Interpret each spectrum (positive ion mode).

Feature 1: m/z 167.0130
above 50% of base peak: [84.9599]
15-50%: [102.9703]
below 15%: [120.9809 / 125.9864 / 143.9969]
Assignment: Likely inorganic or metal-containing ion. Eluted at 9.9 min.

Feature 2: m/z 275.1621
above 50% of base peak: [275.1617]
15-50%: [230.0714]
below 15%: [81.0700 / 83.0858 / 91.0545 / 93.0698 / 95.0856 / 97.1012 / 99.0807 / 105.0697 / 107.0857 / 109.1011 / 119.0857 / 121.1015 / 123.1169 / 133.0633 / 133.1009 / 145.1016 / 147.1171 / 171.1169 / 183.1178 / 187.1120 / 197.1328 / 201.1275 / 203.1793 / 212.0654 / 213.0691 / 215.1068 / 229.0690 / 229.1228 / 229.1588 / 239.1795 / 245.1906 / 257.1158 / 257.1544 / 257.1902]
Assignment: Composition C15H24NaO3+; not identified further. Another ion of the same compound would help confirm this. Eluted at 10.0 min.

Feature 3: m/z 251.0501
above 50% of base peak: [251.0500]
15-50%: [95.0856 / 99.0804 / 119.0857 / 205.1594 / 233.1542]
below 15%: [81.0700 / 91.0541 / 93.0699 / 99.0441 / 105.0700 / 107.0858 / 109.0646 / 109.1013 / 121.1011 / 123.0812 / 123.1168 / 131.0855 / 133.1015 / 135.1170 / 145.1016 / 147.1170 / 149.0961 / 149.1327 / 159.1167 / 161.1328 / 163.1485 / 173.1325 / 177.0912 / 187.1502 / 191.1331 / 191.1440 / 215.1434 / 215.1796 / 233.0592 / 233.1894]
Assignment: Tentative composition C14H12NaOS+. Another ion of the same compound would help confirm this. Eluted at 10.0 min.

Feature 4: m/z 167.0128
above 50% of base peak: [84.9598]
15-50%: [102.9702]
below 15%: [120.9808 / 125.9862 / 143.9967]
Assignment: Likely inorganic or metal-containing ion. Eluted at 10.1 min.

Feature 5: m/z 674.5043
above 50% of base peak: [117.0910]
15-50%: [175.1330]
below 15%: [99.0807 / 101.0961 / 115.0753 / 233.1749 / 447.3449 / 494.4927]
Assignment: Likely PPG (11), CC(O)COC(C)COC(C)COC(C)COC(C)COC(C)COC(C)COC(C)COC(C)COC(C)COC(C)CO (C33H68O12, [M+NH4]+). Eluted at 10.2 min.
Peak assignments: m/z 99.0807 C6H11O+; m/z 101.0961 C6H13O+; m/z 115.0753 C6H11O2+; m/z 117.0910 C6H13O2+; m/z 175.1330 C9H19O3+; m/z 233.1749 C12H25O4+; m/z 494.4927 C32H64NO2+
Possible structures for C33H68O12 [M+NH4]+ (probability): PPG (11), CC(O)COC(C)COC(C)COC(C)COC(C)COC(C)COC(C)COC(C)COC(C)COC(C)COC(C)CO: 71%; other: 29%

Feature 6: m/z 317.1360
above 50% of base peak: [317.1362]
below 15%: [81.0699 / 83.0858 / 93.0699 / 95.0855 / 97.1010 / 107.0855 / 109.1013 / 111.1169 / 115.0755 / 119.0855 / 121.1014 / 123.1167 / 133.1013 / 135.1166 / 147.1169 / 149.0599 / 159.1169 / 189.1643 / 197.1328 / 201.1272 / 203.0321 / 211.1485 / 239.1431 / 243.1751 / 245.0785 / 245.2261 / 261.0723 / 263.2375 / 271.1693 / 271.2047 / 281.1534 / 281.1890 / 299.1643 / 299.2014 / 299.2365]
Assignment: C16H22NaO5+; most likely C16H22O5 as [M+Na]+. No structure assigned. Eluted at 10.3 min.
Peak assignments: m/z 81.0699 C6H9+; m/z 83.0858 C6H11+; m/z 93.0699 C7H9+; m/z 95.0855 C7H11+; m/z 97.1010 C7H13+; m/z 107.0855 C8H11+; m/z 109.1013 C8H13+; m/z 111.1169 C8H15+; m/z 115.0755 C6H11O2+; m/z 119.0855 C9H11+; m/z 121.1014 C9H13+; m/z 123.1167 C9H15+; m/z 133.1013 C10H13+; m/z 135.1166 C10H15+; m/z 147.1169 C11H15+; m/z 149.0599 C9H9O2+; m/z 159.1169 C12H15+; m/z 189.1643 C14H21+; m/z 197.1328 C15H17+; m/z 201.1272 C14H17O+; m/z 203.0321 C9H8NaO4+; m/z 245.0785 C12H14NaO4+; m/z 261.0723 C12H14NaO5+; m/z 317.1362 precursor

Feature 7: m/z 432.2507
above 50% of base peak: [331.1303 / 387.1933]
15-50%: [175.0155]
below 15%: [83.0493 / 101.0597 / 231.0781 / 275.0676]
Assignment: Tentative formulas, best first: C21H39NO6P+, score 0.56. If right, neutral C21H38NO6P, [M+H]+. If C21H39NO6P+: fragments: 387.1933 C19H32O6P+, 331.1303 C15H24O6P+, 275.0676 C11H16O6P+, 231.0781 C10H16O4P+, 175.0155 C6H8O4P+, 83.0493 C5H7O+. Precursor loses C2H7N to 387.1933. Eluted at 10.3 min.

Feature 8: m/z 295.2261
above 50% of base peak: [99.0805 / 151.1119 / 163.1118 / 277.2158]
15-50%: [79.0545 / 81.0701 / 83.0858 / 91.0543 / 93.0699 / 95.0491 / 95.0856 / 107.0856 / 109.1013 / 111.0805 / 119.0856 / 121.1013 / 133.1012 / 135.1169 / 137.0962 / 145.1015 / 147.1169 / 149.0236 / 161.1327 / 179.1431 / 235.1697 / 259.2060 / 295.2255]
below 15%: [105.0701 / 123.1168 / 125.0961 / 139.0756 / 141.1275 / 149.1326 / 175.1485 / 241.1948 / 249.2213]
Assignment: C18H31O3+; most likely C18H30O3 as [M+H]+. No structure assigned. Eluted at 10.4 min.
Peak assignments: m/z 79.0545 C6H7+; m/z 81.0701 C6H9+; m/z 83.0858 C6H11+; m/z 91.0543 C7H7+; m/z 93.0699 C7H9+; m/z 95.0491 C6H7O+; m/z 95.0856 C7H11+; m/z 99.0805 C6H11O+; m/z 105.0701 C8H9+; m/z 107.0856 C8H11+; m/z 109.1013 C8H13+; m/z 111.0805 C7H11O+; m/z 119.0856 C9H11+; m/z 121.1013 C9H13+; m/z 123.1168 C9H15+; m/z 125.0961 C8H13O+; m/z 133.1012 C10H13+; m/z 135.1169 C10H15+; m/z 137.0962 C9H13O+; m/z 139.0756 C8H11O2+; m/z 141.1275 C9H17O+; m/z 145.1015 C11H13+; m/z 147.1169 C11H15+; m/z 149.1326 C11H17+; m/z 151.1119 C10H15O+; m/z 161.1327 C12H17+; m/z 163.1118 C11H15O+; m/z 175.1485 C13H19+; m/z 179.1431 C12H19O+; m/z 235.1697 C15H23O2+; m/z 241.1948 C18H25+; m/z 249.2213 C17H29O+; m/z 259.2060 C18H27O+; m/z 277.2158 C18H29O2+; m/z 295.2255 precursor

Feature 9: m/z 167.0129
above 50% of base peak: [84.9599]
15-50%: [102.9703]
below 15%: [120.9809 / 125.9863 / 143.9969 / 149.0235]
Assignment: Likely inorganic or metal-containing ion. Eluted at 10.4 min.

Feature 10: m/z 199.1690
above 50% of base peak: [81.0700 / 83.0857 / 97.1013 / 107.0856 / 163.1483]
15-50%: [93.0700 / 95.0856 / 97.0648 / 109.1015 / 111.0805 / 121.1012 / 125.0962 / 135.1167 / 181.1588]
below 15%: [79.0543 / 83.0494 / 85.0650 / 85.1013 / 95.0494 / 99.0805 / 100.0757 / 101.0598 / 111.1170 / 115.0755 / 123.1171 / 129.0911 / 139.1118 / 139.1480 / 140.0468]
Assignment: [M+H]+ of C12H22O2; best candidate, uncertain: 5-Dodecanolide, CCCCCCCC1CCCC(=O)O1. Class: Lactones. Eluted at 10.4 min.
Peak assignments: m/z 79.0543 C6H7+; m/z 81.0700 C6H9+; m/z 83.0494 C5H7O+; m/z 83.0857 C6H11+; m/z 85.0650 C5H9O+; m/z 85.1013 C6H13+; m/z 93.0700 C7H9+; m/z 95.0494 C6H7O+; m/z 95.0856 C7H11+; m/z 97.0648 C6H9O+; m/z 97.1013 C7H13+; m/z 99.0805 C6H11O+; m/z 101.0598 C5H9O2+; m/z 107.0856 C8H11+; m/z 109.1015 C8H13+; m/z 111.0805 C7H11O+; m/z 111.1170 C8H15+; m/z 115.0755 C6H11O2+; m/z 121.1012 C9H13+; m/z 123.1171 C9H15+; m/z 125.0962 C8H13O+; m/z 135.1167 C10H15+; m/z 139.1118 C9H15O+; m/z 139.1480 C10H19+; m/z 163.1483 C12H19+; m/z 181.1588 C12H21O+
Possible structures for C12H22O2 [M+H]+ (probability): 5-Dodecanolide, CCCCCCCC1CCCC(=O)O1: 69%; gamma-Dodecalactone, CCCCCCCCC1CCC(=O)O1: 5%; 7-Hexyloxepan-2-one, CCCCCCC1CCCCC(=O)O1: 5%; other: 21%

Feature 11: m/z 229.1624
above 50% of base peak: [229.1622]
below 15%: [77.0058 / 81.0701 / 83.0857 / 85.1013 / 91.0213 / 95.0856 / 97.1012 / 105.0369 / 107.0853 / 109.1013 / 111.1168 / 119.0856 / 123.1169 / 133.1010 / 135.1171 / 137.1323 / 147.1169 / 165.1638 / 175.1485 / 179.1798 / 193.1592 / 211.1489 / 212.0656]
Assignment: C13H25OS+; most likely C13H24OS as [M+H]+. No structure assigned. Eluted at 10.5 min.
Peak assignments: m/z 77.0058 C2H5OS+; m/z 81.0701 C6H9+; m/z 83.0857 C6H11+; m/z 85.1013 C6H13+; m/z 91.0213 C3H7OS+; m/z 95.0856 C7H11+; m/z 97.1012 C7H13+; m/z 105.0369 C4H9OS+; m/z 107.0853 C8H11+; m/z 109.1013 C8H13+; m/z 111.1168 C8H15+; m/z 123.1169 C9H15+; m/z 133.1010 C10H13+; m/z 135.1171 C10H15+; m/z 137.1323 C10H17+; m/z 147.1169 C11H15+; m/z 165.1638 C12H21+; m/z 175.1485 C13H19+; m/z 179.1798 C13H23+; m/z 193.1592 C13H21O+; m/z 229.1622 precursor

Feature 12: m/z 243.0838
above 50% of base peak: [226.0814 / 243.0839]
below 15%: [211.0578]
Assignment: Tentative composition C15H15OS+. Eluted at 10.6 min.
Peak assignments: m/z 211.0578 C14H11S+; m/z 226.0814 C15H14S+•; m/z 243.0839 precursor
Possible structures for C15H14OS [M+H]+ (probability): 2-ethyl-8-methyldibenzothiophene 5-oxide, CCc1ccc2c(c1)-c1cc(C)ccc1S2=O: 15%; 9,9-dimethylthioxanthene 10-oxide, CC1(C)c2ccccc2S(=O)c2ccccc21: 11%; 3-ethyl-7-methyldibenzothiophene 5-oxide, CCc1ccc2c(c1)S(=O)c1cc(C)ccc1-2: 4%; other: 70%

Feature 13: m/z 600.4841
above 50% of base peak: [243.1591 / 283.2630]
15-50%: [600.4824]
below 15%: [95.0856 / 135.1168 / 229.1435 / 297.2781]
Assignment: Tentative formulas, best first: C34H66NO7+, score 0.87. If C34H66NO7+: main product ions: 297.2781 C19H37O2+, 283.2630 C18H35O2+, 243.1591 C13H23O4+, 229.1435 C12H21O4+, 135.1168 C10H15+. Eluted at 10.6 min.

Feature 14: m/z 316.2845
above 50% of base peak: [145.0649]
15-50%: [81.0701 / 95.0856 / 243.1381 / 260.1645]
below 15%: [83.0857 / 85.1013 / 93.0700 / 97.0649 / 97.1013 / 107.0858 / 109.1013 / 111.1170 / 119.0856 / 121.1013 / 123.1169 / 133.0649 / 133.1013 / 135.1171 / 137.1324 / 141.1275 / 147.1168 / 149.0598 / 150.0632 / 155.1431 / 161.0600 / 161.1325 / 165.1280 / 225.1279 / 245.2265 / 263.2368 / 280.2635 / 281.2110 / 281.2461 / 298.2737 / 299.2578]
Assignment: C18H38NO3+; most likely C18H34O3 as [M+NH4]+. No structure assigned. Eluted at 10.6 min.

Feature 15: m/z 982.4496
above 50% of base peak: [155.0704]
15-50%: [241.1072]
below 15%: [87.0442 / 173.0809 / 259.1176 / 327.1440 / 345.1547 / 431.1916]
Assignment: C44H72NO23+; most likely C44H68O23 as [M+NH4]+. No structure assigned. Eluted at 10.7 min.
Peak assignments: m/z 87.0442 C4H7O2+; m/z 155.0704 C8H11O3+; m/z 173.0809 C8H13O4+; m/z 241.1072 C12H17O5+; m/z 259.1176 C12H19O6+; m/z 327.1440 C16H23O7+; m/z 345.1547 C16H25O8+; m/z 431.1916 C20H31O10+
Possible structures for C44H68O23 [M+NH4]+ (probability): CC(O)CC(=O)OC(C)CC(=O)OC(C)CC(=O)OC(C)CC(=O)OC(C)CC(=O)OC(C)CC(=O)OC(C)CC(=O)OC(C)CC(=O)OC(C)CC(=O)OC(C)CC(=O)OC(C)CC(=O)O (in silico): 20%; other: 80%

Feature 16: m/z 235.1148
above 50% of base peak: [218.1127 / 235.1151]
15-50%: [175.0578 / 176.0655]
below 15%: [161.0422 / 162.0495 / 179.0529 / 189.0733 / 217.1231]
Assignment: C14H19OS+; most likely C14H18OS as [M+H]+. No structure assigned. Eluted at 10.8 min.
Peak assignments: m/z 161.0422 C10H9S+; m/z 175.0578 C11H11S+; m/z 176.0655 C11H12S+•; m/z 179.0529 C10H11OS+; m/z 189.0733 C12H13S+; m/z 218.1127 C14H18S+•; m/z 235.1151 precursor
